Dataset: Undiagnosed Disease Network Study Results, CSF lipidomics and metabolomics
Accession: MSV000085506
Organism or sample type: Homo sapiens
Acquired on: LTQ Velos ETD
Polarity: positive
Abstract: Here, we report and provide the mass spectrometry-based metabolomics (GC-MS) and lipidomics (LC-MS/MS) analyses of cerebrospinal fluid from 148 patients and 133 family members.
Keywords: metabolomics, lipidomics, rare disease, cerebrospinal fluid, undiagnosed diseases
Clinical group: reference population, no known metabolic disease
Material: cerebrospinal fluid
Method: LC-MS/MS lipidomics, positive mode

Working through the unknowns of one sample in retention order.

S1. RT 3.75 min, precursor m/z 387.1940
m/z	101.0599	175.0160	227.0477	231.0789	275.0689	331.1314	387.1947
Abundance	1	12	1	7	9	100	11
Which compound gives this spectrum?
Ranked ion formulas (unconfirmed): C19H32O6P+ (100% of fragment height). Under C19H32O6P+: main product ions: 331.1314 C15H24O6P+, 275.0689 C11H16O6P+, 231.0789 C10H16O4P+, 175.0160 C6H8O4P+. Mass differences fit C4H8 to 331.1314.

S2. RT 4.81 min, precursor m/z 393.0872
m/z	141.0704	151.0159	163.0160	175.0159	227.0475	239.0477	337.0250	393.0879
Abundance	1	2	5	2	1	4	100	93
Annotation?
Ranked ion formulas (unconfirmed): C15H23O8P2+ (100% of fragment height); C20H19NaO5P+ (100% of fragment height). Mass differences fit C4H8 to 337.0250.

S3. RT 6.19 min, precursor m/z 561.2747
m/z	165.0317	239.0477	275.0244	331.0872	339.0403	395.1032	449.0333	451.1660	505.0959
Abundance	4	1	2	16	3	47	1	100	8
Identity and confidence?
Ranked ion formulas (unconfirmed): C27H47O8P2+ (87% of fragment height); C32H43NaO5P+ (87% of fragment height).

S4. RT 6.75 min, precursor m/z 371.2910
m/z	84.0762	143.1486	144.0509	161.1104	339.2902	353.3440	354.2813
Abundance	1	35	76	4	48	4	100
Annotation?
Ion formula C20H39N2O4+; adduct and structure open. A better scan would help confirm this. Some main peaks are unassigned, so the spectrum may be mixed.

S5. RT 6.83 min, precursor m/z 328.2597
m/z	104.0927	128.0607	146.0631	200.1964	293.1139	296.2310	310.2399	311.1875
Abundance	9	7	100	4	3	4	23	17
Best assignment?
Best ion formula, uncertain: C17H34N3O3+. A better scan would help confirm this.

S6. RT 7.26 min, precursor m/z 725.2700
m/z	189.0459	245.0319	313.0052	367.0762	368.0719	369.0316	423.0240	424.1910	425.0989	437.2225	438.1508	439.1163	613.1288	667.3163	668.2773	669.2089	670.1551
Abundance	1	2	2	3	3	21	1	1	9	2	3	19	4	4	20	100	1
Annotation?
Ranked ion formulas (unconfirmed): C38H42N2NaO11+ (89% of fragment height). Mass differences fit C4H8 to 669.2089.

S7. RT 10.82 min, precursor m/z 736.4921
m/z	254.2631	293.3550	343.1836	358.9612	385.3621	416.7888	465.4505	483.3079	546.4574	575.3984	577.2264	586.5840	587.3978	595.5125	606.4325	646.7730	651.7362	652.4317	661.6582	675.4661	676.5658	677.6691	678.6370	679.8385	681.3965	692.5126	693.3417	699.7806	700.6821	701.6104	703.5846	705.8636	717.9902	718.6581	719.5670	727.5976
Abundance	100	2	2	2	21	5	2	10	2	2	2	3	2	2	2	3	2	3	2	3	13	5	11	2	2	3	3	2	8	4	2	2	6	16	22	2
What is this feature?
Best ion formula, uncertain: C41H71NO8P+. Some main peaks are unassigned, so the spectrum may be mixed.

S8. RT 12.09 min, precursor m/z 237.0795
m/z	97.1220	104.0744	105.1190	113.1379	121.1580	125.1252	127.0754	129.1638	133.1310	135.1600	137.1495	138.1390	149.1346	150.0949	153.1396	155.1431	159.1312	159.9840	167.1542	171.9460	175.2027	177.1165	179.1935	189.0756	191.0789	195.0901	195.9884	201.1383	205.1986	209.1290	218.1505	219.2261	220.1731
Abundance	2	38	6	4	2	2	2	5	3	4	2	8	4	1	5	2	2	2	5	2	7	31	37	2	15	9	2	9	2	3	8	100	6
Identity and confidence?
Not annotated.

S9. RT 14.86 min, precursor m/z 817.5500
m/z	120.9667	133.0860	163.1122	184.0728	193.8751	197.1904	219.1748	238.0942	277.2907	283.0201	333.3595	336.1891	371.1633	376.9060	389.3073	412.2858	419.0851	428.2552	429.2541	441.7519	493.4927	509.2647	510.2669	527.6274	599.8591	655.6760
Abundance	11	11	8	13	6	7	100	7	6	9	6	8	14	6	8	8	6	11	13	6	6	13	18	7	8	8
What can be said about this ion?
Fragments with one fitting formula: 163.1122 C11H15O+, 133.0860 C6H13O3+.

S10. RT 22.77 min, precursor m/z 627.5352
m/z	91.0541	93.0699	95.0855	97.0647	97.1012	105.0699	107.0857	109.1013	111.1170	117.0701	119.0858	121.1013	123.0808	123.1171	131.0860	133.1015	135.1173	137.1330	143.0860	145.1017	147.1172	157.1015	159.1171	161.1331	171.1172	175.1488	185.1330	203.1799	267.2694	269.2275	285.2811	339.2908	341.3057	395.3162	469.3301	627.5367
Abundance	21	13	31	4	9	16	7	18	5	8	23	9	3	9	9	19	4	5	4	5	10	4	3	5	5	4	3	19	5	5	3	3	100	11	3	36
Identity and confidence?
Best ion formula, uncertain: C41H71O4+.
Peaks:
91.0541 = C7H7+
93.0699 = C7H9+
95.0855 = C7H11+
97.1012 = C7H13+
105.0699 = C8H9+
107.0857 = C8H11+
109.1013 = C8H13+
111.1170 = C8H15+
117.0701 = C9H9+
119.0858 = C9H11+
121.1013 = C9H13+
123.1171 = C9H15+
131.0860 = C10H11+
133.1015 = C10H13+
137.1330 = C10H17+
143.0860 = C11H11+
145.1017 = C11H13+
147.1172 = C11H15+
157.1015 = C12H13+
161.1331 = C12H17+
171.1172 = C13H15+
203.1799 = C15H23+
267.2694 = C18H35O+
269.2275 = C20H29+
341.3057 = C21H41O3+
395.3162 = C24H43O4+
627.5367 = C41H71O4+ precursor

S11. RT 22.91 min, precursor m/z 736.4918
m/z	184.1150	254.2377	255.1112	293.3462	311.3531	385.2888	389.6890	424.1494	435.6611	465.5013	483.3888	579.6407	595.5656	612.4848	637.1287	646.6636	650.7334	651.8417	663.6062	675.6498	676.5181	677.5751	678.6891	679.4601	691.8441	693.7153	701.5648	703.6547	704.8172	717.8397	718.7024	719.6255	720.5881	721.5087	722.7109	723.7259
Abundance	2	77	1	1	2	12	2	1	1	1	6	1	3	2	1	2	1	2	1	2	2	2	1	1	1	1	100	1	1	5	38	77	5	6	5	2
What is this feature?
Best ion formula, uncertain: C41H71NO8P+. Some main peaks are unassigned, so the spectrum may be mixed.

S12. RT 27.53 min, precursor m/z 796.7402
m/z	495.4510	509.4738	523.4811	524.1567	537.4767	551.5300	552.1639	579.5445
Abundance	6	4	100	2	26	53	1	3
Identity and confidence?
Ion formula C49H98NO6+; adduct and structure open.
